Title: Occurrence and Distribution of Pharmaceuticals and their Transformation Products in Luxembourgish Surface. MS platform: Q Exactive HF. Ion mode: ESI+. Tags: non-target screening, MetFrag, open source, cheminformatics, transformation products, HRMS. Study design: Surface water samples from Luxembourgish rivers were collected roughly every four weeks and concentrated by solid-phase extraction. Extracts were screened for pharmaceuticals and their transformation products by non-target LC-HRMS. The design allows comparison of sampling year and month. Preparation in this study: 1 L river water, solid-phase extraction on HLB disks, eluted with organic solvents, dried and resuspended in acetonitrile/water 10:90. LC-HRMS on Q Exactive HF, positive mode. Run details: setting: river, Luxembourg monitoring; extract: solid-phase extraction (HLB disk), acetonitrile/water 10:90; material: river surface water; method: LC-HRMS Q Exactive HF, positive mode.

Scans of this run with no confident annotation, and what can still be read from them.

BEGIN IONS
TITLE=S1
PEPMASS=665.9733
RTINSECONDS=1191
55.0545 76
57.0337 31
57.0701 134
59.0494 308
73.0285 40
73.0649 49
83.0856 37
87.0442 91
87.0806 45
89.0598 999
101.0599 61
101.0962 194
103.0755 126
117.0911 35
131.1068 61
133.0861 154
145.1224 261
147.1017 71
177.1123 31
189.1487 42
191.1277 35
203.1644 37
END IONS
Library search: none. Formula: undetermined. Fragments with one fitting formula: 103.0755 C5H11O2+, 101.0962 C6H13O+, 101.0599 C5H9O2+, 89.0598 C4H9O2+, 87.0442 C4H7O2+, 59.0494 C3H7O+, 57.0701 C4H9+, 55.0545 C4H7+. Commonly read as 89.0598 (polyethylene glycol unit), though other structures fit.

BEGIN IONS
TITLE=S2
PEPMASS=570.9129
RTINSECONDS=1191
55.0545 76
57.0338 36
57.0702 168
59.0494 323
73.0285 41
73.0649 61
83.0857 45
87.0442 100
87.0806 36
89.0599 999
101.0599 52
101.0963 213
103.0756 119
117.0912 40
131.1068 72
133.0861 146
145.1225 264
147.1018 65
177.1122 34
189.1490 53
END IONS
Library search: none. Formula: undetermined. Fragments with one fitting formula: 147.1018 C7H15O3+, 133.0861 C6H13O3+, 103.0756 C5H11O2+, 101.0963 C6H13O+, 101.0599 C5H9O2+, 89.0599 C4H9O2+, 87.0442 C4H7O2+, 73.0649 C4H9O+, 59.0494 C3H7O+, 57.0702 C4H9+, 55.0545 C4H7+. Commonly read as 89.0599 (polyethylene glycol unit), though other structures fit.

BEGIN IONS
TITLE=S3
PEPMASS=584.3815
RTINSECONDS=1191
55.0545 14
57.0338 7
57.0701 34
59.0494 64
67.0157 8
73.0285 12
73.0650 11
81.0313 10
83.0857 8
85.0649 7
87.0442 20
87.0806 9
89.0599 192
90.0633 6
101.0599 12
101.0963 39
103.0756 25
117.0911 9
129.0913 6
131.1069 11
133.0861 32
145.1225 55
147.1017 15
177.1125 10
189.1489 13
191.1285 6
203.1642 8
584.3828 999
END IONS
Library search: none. Ranked ion formulas (unconfirmed): C31H54NO9+ (score 0.33, explains 94%). Fragments with one fitting formula: 145.1225 C8H17O2+, 131.1069 C7H15O2+, 103.0756 C5H11O2+, 101.0963 C6H13O+, 101.0599 C5H9O2+, 89.0599 C4H9O2+, 87.0442 C4H7O2+, 73.0650 C4H9O+, 73.0285 C3H5O2+, 59.0494 C3H7O+, 57.0701 C4H9+, 55.0545 C4H7+. Commonly read as 89.0599 (polyethylene glycol unit), though other structures fit.

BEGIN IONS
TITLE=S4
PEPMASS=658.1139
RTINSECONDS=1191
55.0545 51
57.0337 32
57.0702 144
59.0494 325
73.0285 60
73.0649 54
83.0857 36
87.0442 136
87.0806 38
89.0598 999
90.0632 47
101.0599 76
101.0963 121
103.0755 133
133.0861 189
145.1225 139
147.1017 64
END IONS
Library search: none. Formula: undetermined. Fragments with one fitting formula: 103.0755 C5H11O2+, 101.0963 C6H13O+, 101.0599 C5H9O2+, 89.0598 C4H9O2+, 87.0442 C4H7O2+, 73.0649 C4H9O+, 73.0285 C3H5O2+, 59.0494 C3H7O+, 57.0702 C4H9+, 55.0545 C4H7+. Commonly read as 89.0598 (polyethylene glycol unit), though other structures fit.

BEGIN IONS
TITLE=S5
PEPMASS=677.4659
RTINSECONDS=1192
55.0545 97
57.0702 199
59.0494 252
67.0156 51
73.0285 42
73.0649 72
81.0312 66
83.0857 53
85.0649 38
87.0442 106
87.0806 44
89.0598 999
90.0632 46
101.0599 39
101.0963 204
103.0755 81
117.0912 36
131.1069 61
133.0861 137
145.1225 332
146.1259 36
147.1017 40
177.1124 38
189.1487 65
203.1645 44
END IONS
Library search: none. Ranked ion formulas (unconfirmed): C39H65O9+ (score 0.10, explains 90%). Fragments with one fitting formula: 131.1069 C7H15O2+, 103.0755 C5H11O2+, 101.0963 C6H13O+, 89.0598 C4H9O2+, 87.0442 C4H7O2+, 83.0857 C6H11+, 73.0649 C4H9O+, 59.0494 C3H7O+, 57.0702 C4H9+, 55.0545 C4H7+. Commonly read as 89.0598 (polyethylene glycol unit), though other structures fit.

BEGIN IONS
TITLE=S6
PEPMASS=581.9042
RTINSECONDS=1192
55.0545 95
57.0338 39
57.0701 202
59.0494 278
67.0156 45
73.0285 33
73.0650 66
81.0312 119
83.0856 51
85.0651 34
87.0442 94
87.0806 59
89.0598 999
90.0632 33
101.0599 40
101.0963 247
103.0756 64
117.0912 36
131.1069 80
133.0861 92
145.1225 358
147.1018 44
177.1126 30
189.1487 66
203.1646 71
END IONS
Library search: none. Formula: undetermined. Fragments with one fitting formula: 131.1069 C7H15O2+, 103.0756 C5H11O2+, 101.0963 C6H13O+, 89.0598 C4H9O2+, 87.0806 C5H11O+, 87.0442 C4H7O2+, 83.0856 C6H11+, 73.0650 C4H9O+, 59.0494 C3H7O+, 57.0701 C4H9+, 55.0545 C4H7+. Commonly read as 89.0598 (polyethylene glycol unit), though other structures fit.

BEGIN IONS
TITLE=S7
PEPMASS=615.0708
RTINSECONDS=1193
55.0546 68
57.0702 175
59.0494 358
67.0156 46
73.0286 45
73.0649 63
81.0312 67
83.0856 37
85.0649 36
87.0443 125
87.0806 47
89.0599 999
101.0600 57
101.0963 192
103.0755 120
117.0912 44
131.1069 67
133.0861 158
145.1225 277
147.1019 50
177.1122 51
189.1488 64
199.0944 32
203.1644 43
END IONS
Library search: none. Formula: undetermined. Fragments with one fitting formula: 145.1225 C8H17O2+, 133.0861 C6H13O3+, 131.1069 C7H15O2+, 103.0755 C5H11O2+, 101.0963 C6H13O+, 101.0600 C5H9O2+, 89.0599 C4H9O2+, 87.0443 C4H7O2+, 73.0649 C4H9O+, 59.0494 C3H7O+, 57.0702 C4H9+, 55.0546 C4H7+. Commonly read as 133.0861 (polyethylene glycol unit), 89.0599 (polyethylene glycol unit), though other structures fit.

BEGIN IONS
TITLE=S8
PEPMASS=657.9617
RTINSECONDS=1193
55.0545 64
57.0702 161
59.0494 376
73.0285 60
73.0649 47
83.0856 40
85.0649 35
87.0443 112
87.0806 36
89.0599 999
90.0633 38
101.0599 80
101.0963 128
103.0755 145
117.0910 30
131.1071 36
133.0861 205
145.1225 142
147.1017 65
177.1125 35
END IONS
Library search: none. Formula: undetermined. Fragments with one fitting formula: 145.1225 C8H17O2+, 103.0755 C5H11O2+, 101.0963 C6H13O+, 101.0599 C5H9O2+, 89.0599 C4H9O2+, 87.0443 C4H7O2+, 73.0285 C3H5O2+, 59.0494 C3H7O+, 57.0702 C4H9+, 55.0545 C4H7+. Commonly read as 89.0599 (polyethylene glycol unit), though other structures fit.

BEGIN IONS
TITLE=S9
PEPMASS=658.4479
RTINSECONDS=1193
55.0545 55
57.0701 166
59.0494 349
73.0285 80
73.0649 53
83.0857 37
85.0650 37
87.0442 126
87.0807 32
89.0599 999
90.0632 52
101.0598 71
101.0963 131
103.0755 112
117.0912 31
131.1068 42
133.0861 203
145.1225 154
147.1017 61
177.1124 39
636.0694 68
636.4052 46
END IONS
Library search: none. Formula: undetermined. Fragments with one fitting formula: 133.0861 C6H13O3+, 103.0755 C5H11O2+, 101.0963 C6H13O+, 89.0599 C4H9O2+, 87.0442 C4H7O2+, 73.0649 C4H9O+, 73.0285 C3H5O2+, 59.0494 C3H7O+, 57.0701 C4H9+, 55.0545 C4H7+. Commonly read as 133.0861 (polyethylene glycol unit), 89.0599 (polyethylene glycol unit), though other structures fit.

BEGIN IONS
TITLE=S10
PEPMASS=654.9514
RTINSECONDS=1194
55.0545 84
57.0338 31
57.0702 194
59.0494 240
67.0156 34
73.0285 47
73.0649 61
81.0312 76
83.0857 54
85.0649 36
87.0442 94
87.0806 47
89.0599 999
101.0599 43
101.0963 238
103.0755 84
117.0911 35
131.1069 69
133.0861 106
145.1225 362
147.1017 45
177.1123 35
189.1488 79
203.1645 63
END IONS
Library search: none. Formula: undetermined. Fragments with one fitting formula: 133.0861 C6H13O3+, 131.1069 C7H15O2+, 103.0755 C5H11O2+, 101.0963 C6H13O+, 89.0599 C4H9O2+, 87.0442 C4H7O2+, 83.0857 C6H11+, 73.0649 C4H9O+, 59.0494 C3H7O+, 57.0702 C4H9+, 55.0545 C4H7+. Commonly read as 89.0599 (polyethylene glycol unit), though other structures fit.

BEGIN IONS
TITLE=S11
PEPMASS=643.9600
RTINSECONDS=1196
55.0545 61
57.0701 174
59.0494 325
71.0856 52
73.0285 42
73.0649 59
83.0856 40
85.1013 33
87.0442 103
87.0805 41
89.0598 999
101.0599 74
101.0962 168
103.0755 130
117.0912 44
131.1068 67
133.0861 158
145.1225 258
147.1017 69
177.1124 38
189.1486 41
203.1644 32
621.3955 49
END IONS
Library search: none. Formula: undetermined. Fragments with one fitting formula: 103.0755 C5H11O2+, 101.0599 C5H9O2+, 89.0598 C4H9O2+, 87.0442 C4H7O2+, 73.0649 C4H9O+, 71.0856 C5H11+, 59.0494 C3H7O+, 57.0701 C4H9+, 55.0545 C4H7+. Commonly read as 89.0598 (polyethylene glycol unit), though other structures fit.

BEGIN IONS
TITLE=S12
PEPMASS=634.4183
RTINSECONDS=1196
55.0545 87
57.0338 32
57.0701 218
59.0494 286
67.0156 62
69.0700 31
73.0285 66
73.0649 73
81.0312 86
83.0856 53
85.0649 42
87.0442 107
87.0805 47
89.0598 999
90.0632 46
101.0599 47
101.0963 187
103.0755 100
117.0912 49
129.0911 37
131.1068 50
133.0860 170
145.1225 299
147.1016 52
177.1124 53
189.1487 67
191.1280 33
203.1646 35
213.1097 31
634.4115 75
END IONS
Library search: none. Ranked ion formulas (unconfirmed): C32H60NO11+ (score 0.26, explains 92%). Fragments with one fitting formula: 103.0755 C5H11O2+, 101.0963 C6H13O+, 89.0598 C4H9O2+, 87.0442 C4H7O2+, 83.0856 C6H11+, 73.0649 C4H9O+, 73.0285 C3H5O2+, 59.0494 C3H7O+, 57.0701 C4H9+, 55.0545 C4H7+. Commonly read as 89.0598 (polyethylene glycol unit), though other structures fit.

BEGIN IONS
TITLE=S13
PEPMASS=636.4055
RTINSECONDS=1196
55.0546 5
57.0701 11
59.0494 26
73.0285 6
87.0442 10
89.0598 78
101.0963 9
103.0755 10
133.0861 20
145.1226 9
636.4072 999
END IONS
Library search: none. Formula: undetermined. Fragments with one fitting formula: 145.1226 C8H17O2+, 103.0755 C5H11O2+, 101.0963 C6H13O+, 89.0598 C4H9O2+, 87.0442 C4H7O2+, 73.0285 C3H5O2+, 59.0494 C3H7O+, 57.0701 C4H9+, 55.0546 C4H7+. Commonly read as 89.0598 (polyethylene glycol unit), though other structures fit.

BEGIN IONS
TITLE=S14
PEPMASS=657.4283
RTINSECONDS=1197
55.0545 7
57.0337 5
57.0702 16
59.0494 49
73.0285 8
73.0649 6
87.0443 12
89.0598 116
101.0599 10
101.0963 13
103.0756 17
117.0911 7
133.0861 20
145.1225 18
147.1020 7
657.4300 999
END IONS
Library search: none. Formula: undetermined. Fragments with one fitting formula: 147.1020 C7H15O3+, 103.0756 C5H11O2+, 101.0963 C6H13O+, 101.0599 C5H9O2+, 89.0598 C4H9O2+, 87.0443 C4H7O2+, 73.0649 C4H9O+, 73.0285 C3H5O2+, 59.0494 C3H7O+, 57.0702 C4H9+, 55.0545 C4H7+. Commonly read as 89.0598 (polyethylene glycol unit), though other structures fit.

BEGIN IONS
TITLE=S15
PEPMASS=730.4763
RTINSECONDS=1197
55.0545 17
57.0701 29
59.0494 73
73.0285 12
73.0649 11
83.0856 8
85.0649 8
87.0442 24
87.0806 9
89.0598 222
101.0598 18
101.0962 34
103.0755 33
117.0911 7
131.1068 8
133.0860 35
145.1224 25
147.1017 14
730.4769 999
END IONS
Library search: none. Ranked ion formulas (unconfirmed): C38H68NO12+ (score 0.14, explains 97%). Fragments with one fitting formula: 101.0598 C5H9O2+, 89.0598 C4H9O2+, 87.0442 C4H7O2+, 73.0285 C3H5O2+, 59.0494 C3H7O+, 57.0701 C4H9+, 55.0545 C4H7+. Commonly read as 89.0598 (polyethylene glycol unit), though other structures fit.
